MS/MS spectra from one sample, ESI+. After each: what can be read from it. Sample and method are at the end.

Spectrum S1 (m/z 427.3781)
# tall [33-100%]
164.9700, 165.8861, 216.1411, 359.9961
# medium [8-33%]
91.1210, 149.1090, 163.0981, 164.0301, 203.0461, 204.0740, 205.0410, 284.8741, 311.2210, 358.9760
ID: Ion formula probably C26H51O4+. This scan alone may not settle the call. Much of the strong signal is not assigned to this ion. Retention time: 36.6 min.

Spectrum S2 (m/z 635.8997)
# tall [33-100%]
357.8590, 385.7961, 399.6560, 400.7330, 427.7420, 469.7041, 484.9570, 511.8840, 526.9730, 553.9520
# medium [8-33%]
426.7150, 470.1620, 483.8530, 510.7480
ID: Likely inorganic or metal-containing ion. Retention time: 36.6 min.

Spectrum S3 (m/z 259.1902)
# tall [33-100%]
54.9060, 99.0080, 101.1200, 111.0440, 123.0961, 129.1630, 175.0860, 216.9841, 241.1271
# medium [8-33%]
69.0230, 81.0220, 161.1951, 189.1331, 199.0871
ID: No annotation. Retention time: 36.6 min.

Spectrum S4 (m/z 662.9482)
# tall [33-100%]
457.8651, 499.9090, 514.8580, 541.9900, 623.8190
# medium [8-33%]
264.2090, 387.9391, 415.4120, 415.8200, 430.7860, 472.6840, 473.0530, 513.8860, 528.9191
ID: Likely inorganic or metal-containing ion. Retention time: 36.6 min.

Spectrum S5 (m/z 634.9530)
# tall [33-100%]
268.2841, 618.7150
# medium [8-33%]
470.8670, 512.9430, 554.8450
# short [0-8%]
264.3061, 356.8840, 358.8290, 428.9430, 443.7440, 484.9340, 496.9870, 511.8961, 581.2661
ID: Likely inorganic or metal-containing ion. Retention time: 36.6 min.

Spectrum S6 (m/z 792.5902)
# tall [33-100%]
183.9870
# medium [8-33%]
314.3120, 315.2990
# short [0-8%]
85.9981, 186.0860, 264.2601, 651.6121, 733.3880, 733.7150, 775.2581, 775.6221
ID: Ion formula probably C46H83NO7P+. Retention time: 36.6 min.

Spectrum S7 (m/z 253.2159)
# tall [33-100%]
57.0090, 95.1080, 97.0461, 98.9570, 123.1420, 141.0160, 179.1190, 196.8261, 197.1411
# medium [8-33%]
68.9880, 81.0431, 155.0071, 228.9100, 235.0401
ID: Unassigned. Retention time: 36.6 min.

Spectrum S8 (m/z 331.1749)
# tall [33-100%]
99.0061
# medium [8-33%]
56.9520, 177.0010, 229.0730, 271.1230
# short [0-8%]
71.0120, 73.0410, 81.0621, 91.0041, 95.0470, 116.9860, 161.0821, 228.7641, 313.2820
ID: Unknown. Retention time: 36.6 min.

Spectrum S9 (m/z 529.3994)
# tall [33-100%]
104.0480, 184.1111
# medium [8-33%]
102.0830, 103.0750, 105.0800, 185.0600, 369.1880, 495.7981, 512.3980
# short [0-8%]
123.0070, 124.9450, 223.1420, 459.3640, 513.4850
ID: Ion formula probably C32H53N2O4+. Retention time: 36.6 min.

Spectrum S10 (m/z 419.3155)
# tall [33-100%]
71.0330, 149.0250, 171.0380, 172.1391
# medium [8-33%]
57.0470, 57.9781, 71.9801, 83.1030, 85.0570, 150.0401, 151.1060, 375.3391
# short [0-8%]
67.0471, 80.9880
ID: Ion formula probably C26H43O4+. This scan alone may not settle the call. Much of the strong signal is not assigned to this ion. Retention time: 36.6 min.

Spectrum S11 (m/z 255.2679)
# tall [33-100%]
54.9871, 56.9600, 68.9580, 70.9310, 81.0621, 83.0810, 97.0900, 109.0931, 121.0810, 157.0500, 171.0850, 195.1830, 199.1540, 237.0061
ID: No confident match or formula. Retention time: 36.6 min.

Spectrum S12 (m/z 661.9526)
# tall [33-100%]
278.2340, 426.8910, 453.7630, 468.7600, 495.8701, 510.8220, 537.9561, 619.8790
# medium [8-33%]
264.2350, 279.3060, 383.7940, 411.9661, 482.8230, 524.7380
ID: Likely inorganic or metal-containing ion. Retention time: 36.6 min.

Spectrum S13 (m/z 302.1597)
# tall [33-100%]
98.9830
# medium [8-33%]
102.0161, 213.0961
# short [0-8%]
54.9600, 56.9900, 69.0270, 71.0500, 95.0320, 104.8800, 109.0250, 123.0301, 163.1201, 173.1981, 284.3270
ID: The ion is C14H24NO6+. This scan alone may not settle the call. Much of the strong signal is not assigned to this ion. Retention time: 36.6 min.

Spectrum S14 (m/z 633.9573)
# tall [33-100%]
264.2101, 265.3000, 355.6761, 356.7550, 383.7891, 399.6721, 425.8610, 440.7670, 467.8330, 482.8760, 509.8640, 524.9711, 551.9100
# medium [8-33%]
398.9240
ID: Likely inorganic or metal-containing ion. Retention time: 36.6 min.

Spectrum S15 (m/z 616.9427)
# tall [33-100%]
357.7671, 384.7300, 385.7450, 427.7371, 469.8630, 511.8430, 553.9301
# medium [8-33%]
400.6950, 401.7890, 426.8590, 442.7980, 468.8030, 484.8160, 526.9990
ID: Likely inorganic or metal-containing ion. Retention time: 36.6 min.

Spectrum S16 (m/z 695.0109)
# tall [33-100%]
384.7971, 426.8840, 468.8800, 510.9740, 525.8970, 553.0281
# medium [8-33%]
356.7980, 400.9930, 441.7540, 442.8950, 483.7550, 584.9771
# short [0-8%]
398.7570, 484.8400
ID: Likely inorganic or metal-containing ion. Retention time: 36.7 min.

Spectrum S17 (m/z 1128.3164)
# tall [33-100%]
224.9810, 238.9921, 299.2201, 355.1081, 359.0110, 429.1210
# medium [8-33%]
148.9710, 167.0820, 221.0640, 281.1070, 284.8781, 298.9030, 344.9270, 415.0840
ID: Likely siloxane background ion. This scan alone may not settle the call. Retention time: 36.7 min.

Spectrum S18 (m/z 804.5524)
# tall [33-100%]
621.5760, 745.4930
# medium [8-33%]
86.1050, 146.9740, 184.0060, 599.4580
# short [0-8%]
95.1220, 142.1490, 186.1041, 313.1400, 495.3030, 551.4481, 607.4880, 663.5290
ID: The ion is C44H80NNaO8P+. This scan alone may not settle the call. Retention time: 36.7 min.

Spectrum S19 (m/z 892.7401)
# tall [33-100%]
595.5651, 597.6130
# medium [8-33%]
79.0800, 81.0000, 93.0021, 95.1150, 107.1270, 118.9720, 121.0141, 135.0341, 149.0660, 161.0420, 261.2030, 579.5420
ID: Ion formula probably C57H98NO6+. Retention time: 36.7 min.

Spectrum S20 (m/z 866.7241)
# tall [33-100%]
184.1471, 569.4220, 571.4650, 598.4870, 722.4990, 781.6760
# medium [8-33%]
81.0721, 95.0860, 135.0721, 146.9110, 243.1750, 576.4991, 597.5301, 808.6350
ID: Ion formula probably C55H96NO6+. Retention time: 36.7 min.

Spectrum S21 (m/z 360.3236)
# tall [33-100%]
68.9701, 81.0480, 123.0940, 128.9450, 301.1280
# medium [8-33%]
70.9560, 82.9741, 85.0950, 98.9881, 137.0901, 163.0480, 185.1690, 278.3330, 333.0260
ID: No annotation. Retention time: 36.7 min.

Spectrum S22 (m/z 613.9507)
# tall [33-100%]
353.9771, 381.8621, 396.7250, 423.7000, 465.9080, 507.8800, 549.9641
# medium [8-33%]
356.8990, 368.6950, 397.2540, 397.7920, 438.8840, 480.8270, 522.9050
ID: Likely inorganic or metal-containing ion. Retention time: 36.7 min.

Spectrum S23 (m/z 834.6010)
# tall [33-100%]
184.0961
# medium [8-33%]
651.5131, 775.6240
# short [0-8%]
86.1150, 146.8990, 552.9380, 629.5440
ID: Tentatively the lipid PC 40:6 (C48H84NO8P, [M+H]+). This scan alone may not settle the call. Retention time: 36.7 min.
Peak assignments: 184.0961 = C9H14NO3+; 651.5131 = C46H67O2+

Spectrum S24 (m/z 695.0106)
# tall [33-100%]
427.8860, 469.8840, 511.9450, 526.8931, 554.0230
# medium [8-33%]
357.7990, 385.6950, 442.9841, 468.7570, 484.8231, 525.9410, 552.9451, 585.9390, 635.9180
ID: Likely inorganic or metal-containing ion. Retention time: 36.7 min.

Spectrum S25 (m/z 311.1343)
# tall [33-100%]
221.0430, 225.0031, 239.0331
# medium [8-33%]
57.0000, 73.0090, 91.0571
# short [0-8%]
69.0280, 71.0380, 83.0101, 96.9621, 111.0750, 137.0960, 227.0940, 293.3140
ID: Likely siloxane background ion. This scan alone may not settle the call. Retention time: 36.7 min.

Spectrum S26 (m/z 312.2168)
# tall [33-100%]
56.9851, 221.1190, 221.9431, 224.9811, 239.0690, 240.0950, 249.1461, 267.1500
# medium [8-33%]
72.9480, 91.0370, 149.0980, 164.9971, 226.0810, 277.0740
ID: Ion formula probably C17H30NO4+. Much of the strong signal is not assigned to this ion. Retention time: 36.7 min.

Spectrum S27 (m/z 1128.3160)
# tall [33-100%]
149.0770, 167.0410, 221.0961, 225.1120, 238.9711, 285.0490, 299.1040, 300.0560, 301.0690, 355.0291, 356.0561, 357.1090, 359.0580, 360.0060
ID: Likely siloxane background ion. This scan alone may not settle the call. Retention time: 36.7 min.

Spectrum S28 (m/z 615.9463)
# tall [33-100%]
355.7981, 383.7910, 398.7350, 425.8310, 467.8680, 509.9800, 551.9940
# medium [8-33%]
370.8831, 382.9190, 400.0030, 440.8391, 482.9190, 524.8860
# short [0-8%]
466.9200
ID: Likely inorganic or metal-containing ion. Retention time: 36.7 min.

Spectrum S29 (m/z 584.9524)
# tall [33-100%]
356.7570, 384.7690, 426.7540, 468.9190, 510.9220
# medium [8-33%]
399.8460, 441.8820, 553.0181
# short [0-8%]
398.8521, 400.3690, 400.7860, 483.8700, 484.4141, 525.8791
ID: Likely inorganic or metal-containing ion. Retention time: 36.7 min.

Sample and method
Organism: Homo sapiens
Acquired on: Orbitrap Eclipse
Material: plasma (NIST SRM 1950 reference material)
Method: MS/MS in quadrupole linear ion trap
Study: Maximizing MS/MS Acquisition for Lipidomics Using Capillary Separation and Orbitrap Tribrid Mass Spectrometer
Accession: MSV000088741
